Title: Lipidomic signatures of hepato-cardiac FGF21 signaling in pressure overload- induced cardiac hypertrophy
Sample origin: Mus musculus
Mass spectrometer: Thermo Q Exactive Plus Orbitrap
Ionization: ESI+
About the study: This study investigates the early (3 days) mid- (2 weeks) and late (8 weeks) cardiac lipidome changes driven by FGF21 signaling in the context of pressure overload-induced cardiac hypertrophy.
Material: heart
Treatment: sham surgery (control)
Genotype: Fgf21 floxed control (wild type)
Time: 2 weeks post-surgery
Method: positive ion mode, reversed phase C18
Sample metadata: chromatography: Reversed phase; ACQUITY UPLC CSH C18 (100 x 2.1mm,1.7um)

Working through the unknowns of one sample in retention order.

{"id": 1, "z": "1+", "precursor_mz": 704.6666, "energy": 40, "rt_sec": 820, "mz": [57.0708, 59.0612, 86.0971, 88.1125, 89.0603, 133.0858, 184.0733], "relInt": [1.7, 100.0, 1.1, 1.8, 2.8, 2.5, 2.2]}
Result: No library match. Tentative formulas, best first: C44H86N3O3+, score 0.15. By mass alone: 59.0612 C2H7N2+.

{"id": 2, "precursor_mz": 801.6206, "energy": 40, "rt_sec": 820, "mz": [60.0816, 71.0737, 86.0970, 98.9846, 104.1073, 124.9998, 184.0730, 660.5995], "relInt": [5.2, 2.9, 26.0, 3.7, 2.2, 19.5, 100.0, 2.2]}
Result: Likely the lipid PE 40:2 (C45H86NO8P, [M+H]+). The selected precursor is its M+1 isotope peak. Estimated probability 0.86. The spectrum may be mixed.

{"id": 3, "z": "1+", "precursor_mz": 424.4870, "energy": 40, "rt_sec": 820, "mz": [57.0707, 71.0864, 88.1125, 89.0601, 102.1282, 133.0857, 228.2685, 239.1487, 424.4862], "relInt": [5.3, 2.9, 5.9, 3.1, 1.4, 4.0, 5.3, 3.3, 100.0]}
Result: Tentative composition C29H62N+. Class: Organonitrogen compounds. This scan alone may not settle the call. Estimated probability 0.75.
Assigned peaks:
57.0707 = C4H9+
71.0864 = C5H11+
88.1125 = C5H14N+
102.1282 = C6H16N+
228.2685 = C15H34N+
424.4862 = C29H62N+ (precursor)
